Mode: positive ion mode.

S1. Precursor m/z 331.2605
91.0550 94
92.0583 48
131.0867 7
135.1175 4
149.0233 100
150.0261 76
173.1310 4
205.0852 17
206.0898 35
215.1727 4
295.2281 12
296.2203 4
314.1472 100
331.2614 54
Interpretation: Fragments with one fitting formula: 131.0867 C10H11+, 91.0550 C7H7+. It comes off at 1.1 min.

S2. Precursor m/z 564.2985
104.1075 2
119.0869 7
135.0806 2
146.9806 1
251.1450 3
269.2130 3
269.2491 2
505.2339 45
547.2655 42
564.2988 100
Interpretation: Fragments with one fitting formula: 119.0869 C9H11+, 104.1075 C5H14NO+. It comes off at 1.1 min.

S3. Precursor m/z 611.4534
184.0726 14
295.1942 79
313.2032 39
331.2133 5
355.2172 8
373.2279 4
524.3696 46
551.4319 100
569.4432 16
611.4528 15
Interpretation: Losses from the precursor: C2H2O to 569.4432, C2H4O2 to 551.4319. It comes off at 2.3 min.

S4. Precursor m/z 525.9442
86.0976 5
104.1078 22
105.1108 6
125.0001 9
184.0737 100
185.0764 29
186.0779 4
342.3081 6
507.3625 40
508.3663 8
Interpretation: Fragments with one fitting formula: 104.1078 C5H14NO+, 86.0976 C5H12N+. It comes off at 2.4 min.

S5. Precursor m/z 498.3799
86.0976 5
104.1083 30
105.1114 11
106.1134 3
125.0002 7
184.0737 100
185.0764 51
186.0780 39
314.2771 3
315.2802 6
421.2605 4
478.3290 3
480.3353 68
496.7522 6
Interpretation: Fragments with one fitting formula: 104.1083 C5H14NO+, 86.0976 C5H12N+. It comes off at 1.6 min.

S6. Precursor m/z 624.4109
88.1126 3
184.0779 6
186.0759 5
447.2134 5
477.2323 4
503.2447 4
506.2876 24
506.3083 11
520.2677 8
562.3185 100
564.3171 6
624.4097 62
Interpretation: Tentative composition C31H61NO9P+. The selected precursor is its M+2 isotope peak. It comes off at 2.6 min.

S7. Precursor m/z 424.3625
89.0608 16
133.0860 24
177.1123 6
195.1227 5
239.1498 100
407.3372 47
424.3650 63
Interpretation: Losses from the precursor: NH3 to 407.3372. Likely Laureth-5, CCCCCCCCCCCCOCCOCCOCCOCCOCCO or a close isomer (C22H46O6, [M+NH4]+). Class: Organooxygen compounds. Estimated probability 0.78. It comes off at 1.8 min.
Ranked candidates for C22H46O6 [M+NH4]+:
  0.78 Laureth-5, CCCCCCCCCCCCOCCOCCOCCOCCOCCO
  0.04 CCCCCCCCCCC(C)OCCOCCOCCOCCOCCO
  0.18 not listed

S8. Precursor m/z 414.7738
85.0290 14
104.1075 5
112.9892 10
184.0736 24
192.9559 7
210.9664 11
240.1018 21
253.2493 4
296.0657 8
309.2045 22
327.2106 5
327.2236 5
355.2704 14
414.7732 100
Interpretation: Fragments with one fitting formula: 104.1075 C5H14NO+, 85.0290 C4H5O2+. It comes off at 1.9 min.

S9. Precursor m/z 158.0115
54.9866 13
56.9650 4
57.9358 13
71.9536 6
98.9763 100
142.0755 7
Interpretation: Reads as inorganic or metal-containing ion. This scan alone may not settle the call. Estimated probability 0.59. It comes off at 1.1 min.

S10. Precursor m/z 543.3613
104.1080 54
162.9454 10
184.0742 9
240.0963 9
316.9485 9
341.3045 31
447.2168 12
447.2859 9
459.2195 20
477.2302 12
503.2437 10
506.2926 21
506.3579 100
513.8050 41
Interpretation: Fragments with one fitting formula: 104.1080 C5H14NO+. It comes off at 2.4 min.

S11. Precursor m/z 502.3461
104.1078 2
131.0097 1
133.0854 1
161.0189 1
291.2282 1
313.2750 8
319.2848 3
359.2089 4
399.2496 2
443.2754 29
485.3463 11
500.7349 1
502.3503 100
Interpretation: Losses from the precursor: C3H9N to 443.2754. Fragments with one fitting formula: 104.1078 C5H14NO+. It comes off at 1.5 min.

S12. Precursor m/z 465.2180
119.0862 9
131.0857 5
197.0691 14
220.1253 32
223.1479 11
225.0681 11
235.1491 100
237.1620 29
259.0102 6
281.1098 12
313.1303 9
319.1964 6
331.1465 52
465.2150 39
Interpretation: Fragments with one fitting formula: 131.0857 C10H11+, 119.0862 C9H11+. Tentative formulas, best first: C18H33N4O10+ (86% of fragment height). It comes off at 2.0 min.

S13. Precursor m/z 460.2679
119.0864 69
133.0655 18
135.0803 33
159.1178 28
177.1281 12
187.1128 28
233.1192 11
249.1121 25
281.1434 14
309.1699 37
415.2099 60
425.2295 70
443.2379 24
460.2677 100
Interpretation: Losses from the precursor: C2H7N to 415.2099. Likely formula C26H34O6 ([M+NH4]+, ion C26H38NO6+). Estimated probability 0.80. It comes off at 1.1 min.

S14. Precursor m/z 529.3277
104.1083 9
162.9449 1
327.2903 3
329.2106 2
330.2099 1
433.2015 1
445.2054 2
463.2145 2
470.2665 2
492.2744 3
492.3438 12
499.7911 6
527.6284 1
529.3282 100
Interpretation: Tentative composition C26H51NaO7P+. Another ion of the same compound would help confirm this. It comes off at 2.0 min.

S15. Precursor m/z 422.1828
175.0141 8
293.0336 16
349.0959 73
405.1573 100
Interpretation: Losses from the precursor: NH3 to 405.1573. Tentative formulas, best first: C21H29ClN3O4+ (81% of fragment height). It comes off at 1.0 min.

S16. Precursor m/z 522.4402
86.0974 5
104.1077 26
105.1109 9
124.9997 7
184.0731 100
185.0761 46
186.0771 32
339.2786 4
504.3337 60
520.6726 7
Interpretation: Fragments with one fitting formula: 104.1077 C5H14NO+, 86.0974 C5H12N+. It comes off at 1.4 min.

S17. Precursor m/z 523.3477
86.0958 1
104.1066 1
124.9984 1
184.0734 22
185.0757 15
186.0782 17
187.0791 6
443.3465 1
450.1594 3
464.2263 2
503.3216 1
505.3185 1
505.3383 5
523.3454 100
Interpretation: Losses from the precursor: H2O to 505.3383. Fragments with one fitting formula: 104.1066 C5H14NO+, 86.0958 C5H12N+. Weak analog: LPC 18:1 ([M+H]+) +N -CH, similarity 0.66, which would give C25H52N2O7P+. It comes off at 1.2 min.

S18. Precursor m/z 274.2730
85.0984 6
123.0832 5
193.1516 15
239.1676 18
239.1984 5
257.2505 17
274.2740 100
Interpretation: Composition C16H36NO2+; not identified further. It comes off at 2.2 min.

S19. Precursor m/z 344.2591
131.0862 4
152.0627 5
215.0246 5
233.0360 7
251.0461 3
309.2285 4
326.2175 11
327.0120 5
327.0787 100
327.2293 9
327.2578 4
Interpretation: Tentative composition C22H34NO2+. This scan alone may not settle the call. Some main peaks are unassigned, so the spectrum may be mixed. It comes off at 0.8 min.

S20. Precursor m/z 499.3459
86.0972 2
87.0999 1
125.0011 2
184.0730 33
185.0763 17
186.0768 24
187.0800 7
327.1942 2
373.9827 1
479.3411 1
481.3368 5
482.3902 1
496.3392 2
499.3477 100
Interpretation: Losses from the precursor: H2O to 481.3368. Fragments with one fitting formula: 86.0972 C5H12N+. It comes off at 1.4 min.

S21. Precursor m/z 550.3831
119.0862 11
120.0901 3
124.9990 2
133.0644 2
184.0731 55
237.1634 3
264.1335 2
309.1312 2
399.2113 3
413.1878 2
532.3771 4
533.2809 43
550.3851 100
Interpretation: Likely the lipid LPC 20:1 (C28H56NO7P, [M+H]+). Estimated probability 0.76. It comes off at 2.3 min.

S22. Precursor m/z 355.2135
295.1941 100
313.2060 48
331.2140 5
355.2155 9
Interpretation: Losses from the precursor: C2H2O to 313.2060, C2H4O2 to 295.1941. It comes off at 2.3 min.

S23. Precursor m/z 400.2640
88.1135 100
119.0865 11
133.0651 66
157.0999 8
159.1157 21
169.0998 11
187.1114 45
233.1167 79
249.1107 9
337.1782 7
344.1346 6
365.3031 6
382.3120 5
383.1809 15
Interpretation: Fragments with one fitting formula: 119.0865 C9H11+, 88.1135 C5H14N+. It comes off at 1.1 min.

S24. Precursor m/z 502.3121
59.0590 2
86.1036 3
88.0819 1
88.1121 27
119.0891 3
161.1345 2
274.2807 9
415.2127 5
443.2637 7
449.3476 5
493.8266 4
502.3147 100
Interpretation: Fragments with one fitting formula: 88.1121 C5H14N+. Tentative formulas, best first: C22H49NO9P+ (53% of fragment height). It comes off at 1.2 min.

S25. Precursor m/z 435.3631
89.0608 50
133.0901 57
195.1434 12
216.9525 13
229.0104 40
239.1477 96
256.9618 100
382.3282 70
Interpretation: Composition C24H51O6+; not identified further. This scan alone may not settle the call. It comes off at 2.6 min.

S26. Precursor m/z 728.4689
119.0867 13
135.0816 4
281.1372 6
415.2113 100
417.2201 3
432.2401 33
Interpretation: Fragments with one fitting formula: 119.0867 C9H11+. Tentative formulas, best first: C35H71NO12P+ (100% of fragment height). It comes off at 0.8 min.

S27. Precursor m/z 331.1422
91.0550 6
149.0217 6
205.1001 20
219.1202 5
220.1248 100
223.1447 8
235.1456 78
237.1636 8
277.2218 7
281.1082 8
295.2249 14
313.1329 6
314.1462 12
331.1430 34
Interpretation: Fragments with one fitting formula: 91.0550 C7H7+. Tentative formulas, best first: C13H23N4O4S+ (77% of fragment height). It comes off at 1.9 min.

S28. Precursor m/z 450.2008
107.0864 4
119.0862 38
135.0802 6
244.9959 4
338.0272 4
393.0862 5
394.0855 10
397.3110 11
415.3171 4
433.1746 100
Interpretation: Losses from the precursor: NH3 to 433.1746. Fragments with one fitting formula: 119.0862 C9H11+. Tentative formulas, best first: C23H27F3N3O3+ (63% of fragment height); C23H30F2N3O2S+ (65% of fragment height); C22H29FN3O6+ (63% of fragment height). It comes off at 1.0 min.

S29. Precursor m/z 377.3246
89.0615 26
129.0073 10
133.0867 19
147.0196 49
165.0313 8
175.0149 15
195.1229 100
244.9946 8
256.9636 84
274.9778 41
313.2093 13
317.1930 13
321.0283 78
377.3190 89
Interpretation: [M+H]+ of C21H44O5; a weak lead is 2-[2-[2-(2-tridecoxyethoxy)ethoxy]ethoxy]ethanol, CCCCCCCCCCCCCOCCOCCOCCOCCO or something close to it. It comes off at 2.2 min.

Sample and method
Source: Rattus norvegicus
Study design: Plasma metabolomics of high and low capacity running rats fed ad libitum or calorie restricted (40%) for one year. Animals were sampled fed or fasted. The aim is to link caloric restriction effects to intrinsic oxidative capacity.
Feeding state: Fast
Treatment: caloric restriction 40%
Method: reversed phase LC-QTOF
Time: 52 weeks of diet
Genotype: low capacity runner
Material: plasma
Title: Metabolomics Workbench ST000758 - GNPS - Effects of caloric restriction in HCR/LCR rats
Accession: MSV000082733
